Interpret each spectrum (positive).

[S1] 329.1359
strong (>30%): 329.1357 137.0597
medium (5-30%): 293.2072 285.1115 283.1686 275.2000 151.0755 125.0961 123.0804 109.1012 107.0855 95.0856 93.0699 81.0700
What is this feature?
Tentative composition C17H22NaO5+. (p = 0.79). It comes off at 193 s.
Annotated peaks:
  81.0700 C6H9+
  93.0699 C7H9+
  95.0856 C7H11+
  107.0855 C8H11+
  109.1012 C8H13+
  123.0804 C8H11O+
  125.0961 C8H13O+
  151.0755 C9H11O2+ (loss of C8H11NaO3)
  329.1357 C17H22NaO5+ (precursor)

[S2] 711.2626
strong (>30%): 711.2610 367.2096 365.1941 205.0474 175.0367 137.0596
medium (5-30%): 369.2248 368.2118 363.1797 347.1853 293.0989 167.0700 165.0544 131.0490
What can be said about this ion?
Likely formula C35H44O14 ([M+Na]+, ion C35H44NaO14+). This scan alone may not settle the call. (p = 0.87). It comes off at 198 s.
Annotated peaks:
  131.0490 C9H7O+
  165.0544 C9H9O3+
  167.0700 C9H11O3+
  175.0367 C8H8NaO3+
  205.0474 C9H10NaO4+
  293.0989 C13H18NaO6+
  347.1853 C20H27O5+
  369.2248 C18H34NaO6+
  711.2610 C35H44NaO14+ (precursor)

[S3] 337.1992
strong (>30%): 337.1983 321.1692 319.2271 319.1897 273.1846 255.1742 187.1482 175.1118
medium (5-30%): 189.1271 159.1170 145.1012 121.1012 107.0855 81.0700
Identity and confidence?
Neutral losses: H2O to 319.1897, CH2O2 + H2O to 273.1846. Formula candidates: C19H29O5+, score 0.89. If C19H29O5+: peaks explained: 321.1692 C18H25O5+, 319.1897 C19H27O4+, 273.1846 C18H25O2+, 255.1742 C18H23O+, 189.1271 C13H17O+, 187.1482 C14H19+, 175.1118 C12H15O+, 159.1170 C12H15+, 145.1012 C11H13+, 121.1012 C9H13+, 107.0855 C8H11+, 81.0700 C6H9+. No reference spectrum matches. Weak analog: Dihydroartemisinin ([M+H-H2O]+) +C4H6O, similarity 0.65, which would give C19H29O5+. It comes off at 207 s.

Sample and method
Organism or sample type: Mus musculus
Acquired on: Q Exactive
Study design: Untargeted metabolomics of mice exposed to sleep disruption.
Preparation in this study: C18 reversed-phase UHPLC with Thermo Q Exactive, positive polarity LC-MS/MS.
Strain: C57BL/6N
Method: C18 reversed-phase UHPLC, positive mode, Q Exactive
Treatment: sleep disruption (group not specified)
Project: ONR MouseStudy
